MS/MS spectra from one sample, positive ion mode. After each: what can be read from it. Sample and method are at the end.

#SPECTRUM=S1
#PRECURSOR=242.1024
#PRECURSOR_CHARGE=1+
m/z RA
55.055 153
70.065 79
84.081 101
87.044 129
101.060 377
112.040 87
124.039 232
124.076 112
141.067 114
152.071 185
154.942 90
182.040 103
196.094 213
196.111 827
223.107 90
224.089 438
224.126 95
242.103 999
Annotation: By mass alone: 152.071 C8H10NO2+, 124.076 C7H10NO+, 124.039 C6H6NO2+, 101.060 C5H9O2+, 87.044 C4H7O2+, 84.081 C5H10N+, 70.065 C4H8N+. tR 23 s.

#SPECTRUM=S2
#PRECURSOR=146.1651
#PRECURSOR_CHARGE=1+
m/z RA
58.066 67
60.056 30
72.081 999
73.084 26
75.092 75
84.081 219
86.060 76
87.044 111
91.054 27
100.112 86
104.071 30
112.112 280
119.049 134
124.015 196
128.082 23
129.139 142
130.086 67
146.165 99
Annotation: [M+H]+ of C7H19N3, probably spermidine, NCCCCNCCCN. Class: Organonitrogen compounds. (p = 0.89). tR 21 s.
Fragment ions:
  146.165: C7H20N3+ precursor
  129.139: C7H17N2+ (NH3 lost)
  100.112: C6H14N+ (CH6N2 lost)
  75.092: C3H11N2+ (C4H9N lost)
  72.081: C4H10N+ (*CCCCN)
  58.066: C3H8N+ (C4H12N2 lost)
Structure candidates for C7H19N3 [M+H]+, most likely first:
  spermidine, NCCCCNCCCN (0.89)
  not listed (0.11)

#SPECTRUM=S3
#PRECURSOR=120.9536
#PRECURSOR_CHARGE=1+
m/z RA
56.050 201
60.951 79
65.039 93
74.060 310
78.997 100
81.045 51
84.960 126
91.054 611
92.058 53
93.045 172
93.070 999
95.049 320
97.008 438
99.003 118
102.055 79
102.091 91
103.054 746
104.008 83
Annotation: Not annotated. tR 21 s.

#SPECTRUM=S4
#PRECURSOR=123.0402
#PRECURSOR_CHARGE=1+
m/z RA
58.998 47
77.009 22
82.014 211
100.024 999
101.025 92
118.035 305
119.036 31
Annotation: Likely magnesium adduct ion: MgC4H7N2O+. (p = 0.89). tR 14 s.

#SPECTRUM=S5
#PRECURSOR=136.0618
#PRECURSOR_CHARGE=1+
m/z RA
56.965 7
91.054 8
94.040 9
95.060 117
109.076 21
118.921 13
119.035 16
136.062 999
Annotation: Composition C5H6N5+; not identified further. tR 17 s.

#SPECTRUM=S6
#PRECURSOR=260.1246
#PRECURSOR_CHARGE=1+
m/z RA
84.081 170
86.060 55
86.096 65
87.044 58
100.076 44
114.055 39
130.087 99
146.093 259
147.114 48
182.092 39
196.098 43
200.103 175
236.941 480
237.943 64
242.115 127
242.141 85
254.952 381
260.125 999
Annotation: Ion formula probably C10H18N3O5+. This scan alone may not settle the call. tR 20 s.

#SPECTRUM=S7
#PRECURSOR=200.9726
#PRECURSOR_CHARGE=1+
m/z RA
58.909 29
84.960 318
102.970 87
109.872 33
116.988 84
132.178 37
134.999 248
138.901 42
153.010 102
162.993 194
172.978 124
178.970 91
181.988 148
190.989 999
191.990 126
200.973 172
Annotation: Likely magnesium adduct ion: MgC8H3NO2S+. (p = 0.62). tR 14 s.

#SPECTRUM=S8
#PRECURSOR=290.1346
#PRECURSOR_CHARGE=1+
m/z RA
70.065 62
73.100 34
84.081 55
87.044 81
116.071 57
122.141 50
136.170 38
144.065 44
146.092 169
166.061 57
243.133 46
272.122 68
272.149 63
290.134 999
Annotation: Ion formula probably C11H20N3O6+. (p = 0.62). tR 19 s.
Fragment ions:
  290.134: C11H20N3O6+ precursor
  146.092: C5H12N3O2+
  144.065: C6H10NO3+
  116.071: C5H10NO2+
  87.044: C4H7O2+
  84.081: C5H10N+
  70.065: C4H8N+
Structure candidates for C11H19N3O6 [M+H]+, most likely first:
  CC1([N+](=O)[O-])CN(CCC(=O)O)CN(CCC(=O)O)C1 (0.12)
  CC(O)C(=O)NC(C)C(=O)NC(CCC(=O)O)C(N)=O (0.04)
  Ser-Ser-Pro, NC(CO)C(=O)NC(CO)C(=O)N1CCCC1C(=O)O (0.03)
  not listed (0.81)

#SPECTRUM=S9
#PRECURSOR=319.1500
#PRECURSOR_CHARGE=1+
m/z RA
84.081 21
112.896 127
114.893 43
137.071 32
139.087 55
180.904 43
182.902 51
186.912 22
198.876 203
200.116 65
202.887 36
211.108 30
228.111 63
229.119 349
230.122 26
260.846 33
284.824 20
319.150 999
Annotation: Ion formula probably C13H23N2O7+. This scan alone may not settle the call. (p = 0.78). tR 16 s.
Fragment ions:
  319.150: C13H23N2O7+ precursor
  229.119: C10H17N2O4+ (C3H6O3 lost)
  228.111: C10H16N2O4+•
  211.108: C10H15N2O3+
  139.087: C7H11N2O+
  137.071: C7H9N2O+
  84.081: C5H10N+

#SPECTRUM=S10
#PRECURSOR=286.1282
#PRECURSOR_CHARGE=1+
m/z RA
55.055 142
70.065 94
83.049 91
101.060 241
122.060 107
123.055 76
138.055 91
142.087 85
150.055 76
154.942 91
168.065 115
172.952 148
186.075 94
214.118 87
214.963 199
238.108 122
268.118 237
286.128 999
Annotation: Ion formula probably C13H20NO6+. (p = 0.64). tR 21 s.
Fragment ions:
  286.128: C13H20NO6+ precursor
  268.118: C13H18NO5+ (H2O lost)
  238.108: C12H16NO4+ (CH4O2 lost)
  168.065: C8H10NO3+
  150.055: C8H8NO2+
  142.087: C7H12NO2+
  138.055: C7H8NO2+
  122.060: C7H8NO+
  101.060: C5H9O2+
  83.049: C5H7O+
  70.065: C4H8N+
  55.055: C4H7+

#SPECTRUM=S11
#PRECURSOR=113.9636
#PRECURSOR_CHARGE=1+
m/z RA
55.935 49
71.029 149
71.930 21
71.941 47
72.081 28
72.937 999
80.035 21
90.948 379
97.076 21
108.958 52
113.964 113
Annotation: Likely iron adduct ion: FeC2H4NO+. (p = 0.97). tR 14 s.

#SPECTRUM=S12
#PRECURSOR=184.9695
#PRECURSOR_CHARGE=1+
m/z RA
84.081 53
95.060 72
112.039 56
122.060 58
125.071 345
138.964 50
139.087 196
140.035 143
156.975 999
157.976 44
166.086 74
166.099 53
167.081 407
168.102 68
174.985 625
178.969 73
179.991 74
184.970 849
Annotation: Likely inorganic or metal-containing ion. This scan alone may not settle the call. (p = 0.78). tR 17 s.

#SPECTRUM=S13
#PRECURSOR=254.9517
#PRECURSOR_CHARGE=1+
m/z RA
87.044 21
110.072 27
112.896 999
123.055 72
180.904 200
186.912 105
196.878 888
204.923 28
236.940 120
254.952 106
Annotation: Likely inorganic or metal-containing ion. (p = 0.80). tR 16 s.

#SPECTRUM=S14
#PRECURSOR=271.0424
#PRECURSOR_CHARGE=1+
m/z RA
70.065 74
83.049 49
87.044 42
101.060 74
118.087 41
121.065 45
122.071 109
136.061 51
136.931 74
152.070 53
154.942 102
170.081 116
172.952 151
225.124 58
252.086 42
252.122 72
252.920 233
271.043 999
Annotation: By mass alone: 101.060 C5H9O2+, 87.044 C4H7O2+, 83.049 C5H7O+, 70.065 C4H8N+. Commonly read as 70.065 (proline immonium), though other structures fit. tR 23 s.

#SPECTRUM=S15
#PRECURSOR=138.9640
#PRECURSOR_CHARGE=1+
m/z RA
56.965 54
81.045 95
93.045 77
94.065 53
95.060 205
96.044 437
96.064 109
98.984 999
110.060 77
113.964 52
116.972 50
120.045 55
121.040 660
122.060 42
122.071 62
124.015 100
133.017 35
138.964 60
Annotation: Unknown. tR 19 s.

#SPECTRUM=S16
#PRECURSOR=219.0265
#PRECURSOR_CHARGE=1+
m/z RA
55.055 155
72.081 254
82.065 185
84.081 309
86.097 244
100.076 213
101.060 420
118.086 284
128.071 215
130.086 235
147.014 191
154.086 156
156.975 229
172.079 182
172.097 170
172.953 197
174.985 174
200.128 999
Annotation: Unknown. tR 17 s.

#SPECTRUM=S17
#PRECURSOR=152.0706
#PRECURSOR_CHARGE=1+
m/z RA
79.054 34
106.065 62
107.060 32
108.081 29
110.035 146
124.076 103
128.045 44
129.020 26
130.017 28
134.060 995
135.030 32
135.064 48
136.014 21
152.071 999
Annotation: Composition C8H10NO2+; not identified further. (p = 1.00). tR 19 s.
Fragment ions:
  152.071: C8H10NO2+ precursor
  134.060: C8H8NO+ (H2O lost)
  124.076: C7H10NO+ (CO lost)
  106.065: C7H8N+ (CH2O2 lost)
Structure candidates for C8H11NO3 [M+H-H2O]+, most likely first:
  pyridoxine, Cc1ncc(CO)c(CO)c1O (0.30)
  not listed (0.70)

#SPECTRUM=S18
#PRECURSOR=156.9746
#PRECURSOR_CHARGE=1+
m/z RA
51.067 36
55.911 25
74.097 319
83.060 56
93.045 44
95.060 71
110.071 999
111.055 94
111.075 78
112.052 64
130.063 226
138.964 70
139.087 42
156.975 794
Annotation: Unknown. tR 15 s.

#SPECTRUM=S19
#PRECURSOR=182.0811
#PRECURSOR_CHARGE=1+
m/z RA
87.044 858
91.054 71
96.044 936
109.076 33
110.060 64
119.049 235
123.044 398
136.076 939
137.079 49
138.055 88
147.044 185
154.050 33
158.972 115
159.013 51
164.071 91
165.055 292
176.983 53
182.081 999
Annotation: [M+H]+ of C9H11NO3, probably Tyrosine, NC(Cc1ccc(O)cc1)C(=O)O. Class: Carboxylic acids and derivatives. (p = 0.90). tR 21 s.
Fragment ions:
  182.081: C9H12NO3+ precursor
  165.055: C9H9O3+ (NH3 lost)
  164.071: C9H10NO2+ (H2O lost)
  147.044: C9H7O2+ (H2O + NH3 lost)
  138.055: C7H8NO2+ (C2H4O lost)
  136.076: C8H10NO+ tyrosine immonium
  123.044: C7H7O2+ (C2H5NO lost)
  119.049: C8H7O+ (CH5NO2 lost)
  110.060: C6H8NO+ (C3H4O2 lost)
  96.044: C5H6NO+ (C4H6O2 lost)
  91.054: C7H7+ benzyl/tropylium
  87.044: C4H7O2+ (C5H5NO lost)
Structure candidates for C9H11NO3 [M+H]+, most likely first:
  Tyrosine, NC(Cc1ccc(O)cc1)C(=O)O (0.90)
  not listed (0.10)

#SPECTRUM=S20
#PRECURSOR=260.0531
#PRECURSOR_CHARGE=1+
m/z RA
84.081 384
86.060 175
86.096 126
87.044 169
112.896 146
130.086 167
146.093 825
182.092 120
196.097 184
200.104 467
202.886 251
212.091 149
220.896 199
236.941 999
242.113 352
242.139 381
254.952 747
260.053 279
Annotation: Ion formula probably C8H15KNO6+. This ion alone may not settle the call. tR 17 s.

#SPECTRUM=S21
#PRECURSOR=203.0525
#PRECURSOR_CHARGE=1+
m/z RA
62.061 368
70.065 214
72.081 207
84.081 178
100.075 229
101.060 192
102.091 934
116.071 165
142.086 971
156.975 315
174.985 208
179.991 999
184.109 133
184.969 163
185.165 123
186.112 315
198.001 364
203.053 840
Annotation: By mass alone: 101.060 C5H9O2+. tR 16 s.

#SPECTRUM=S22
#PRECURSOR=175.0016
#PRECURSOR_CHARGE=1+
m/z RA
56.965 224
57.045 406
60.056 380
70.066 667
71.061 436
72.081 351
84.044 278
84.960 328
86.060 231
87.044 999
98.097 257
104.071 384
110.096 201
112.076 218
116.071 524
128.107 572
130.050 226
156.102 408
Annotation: No annotation. tR 22 s.

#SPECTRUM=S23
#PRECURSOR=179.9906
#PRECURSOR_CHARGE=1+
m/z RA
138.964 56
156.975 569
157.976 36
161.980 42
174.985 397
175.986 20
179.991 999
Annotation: Likely inorganic or metal-containing ion. (p = 0.80). tR 20 s.

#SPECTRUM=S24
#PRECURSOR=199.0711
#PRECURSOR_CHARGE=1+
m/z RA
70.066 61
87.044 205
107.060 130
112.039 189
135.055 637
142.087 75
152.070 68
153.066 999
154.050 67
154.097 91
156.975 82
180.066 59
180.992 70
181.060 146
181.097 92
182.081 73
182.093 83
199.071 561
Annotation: C8H11N2O4+; most likely C8H10N2O4 as [M+H]+. No structure assigned. (p = 0.87). tR 21 s.
Fragment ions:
  199.071: C8H11N2O4+ precursor
  181.060: C8H9N2O3+ (H2O lost)
  154.050: C7H8NO3+ (CH3NO lost)
  153.066: C7H9N2O2+ (CH2O2 lost)
  135.055: C7H7N2O+ (CH2O2 + H2O lost)
  112.039: C5H6NO2+ (C3H5NO2 lost)
  107.060: C6H7N2+ (C2H4O4 lost)
  87.044: C4H7O2+
  70.066: C4H8N+

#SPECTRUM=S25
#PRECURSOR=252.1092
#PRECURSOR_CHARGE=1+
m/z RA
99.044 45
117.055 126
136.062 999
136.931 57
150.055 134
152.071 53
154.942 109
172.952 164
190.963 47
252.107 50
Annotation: [M+H]+ of C10H13N5O3; best candidate, uncertain: Deoxyadenosine, Nc1ncnc2c1ncn2C1CC(O)C(CO)O1. (p = 0.53). tR 22 s.
Fragment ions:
  252.107: C10H14N5O3+ precursor
  152.071: C8H10NO2+
  150.055: C8H8NO2+
  136.062: C5H6N5+
  117.055: C5H9O3+
  99.044: C5H7O2+
Structure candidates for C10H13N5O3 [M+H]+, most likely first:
  Deoxyadenosine, Nc1ncnc2c1ncn2C1CC(O)C(CO)O1 (0.53)
  5'-deoxyadenosine, CC1OC(n2cnc3c(N)ncnc32)C(O)C1O (0.05)
  not listed (0.42)

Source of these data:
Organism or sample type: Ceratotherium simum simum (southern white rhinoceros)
Instrument: Q Exactive
Preparation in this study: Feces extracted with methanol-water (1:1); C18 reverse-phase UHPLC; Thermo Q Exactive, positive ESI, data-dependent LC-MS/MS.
Health: healthy
Setting: zoo
Sex: female
Material: feces
Method: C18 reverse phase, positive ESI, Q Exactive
Extract: methanol-water (1:1)
Latitude and longitude as deposited: 32.88 N, 117.23 W
Project: SD Zoo - Rhino fecal samples 2019
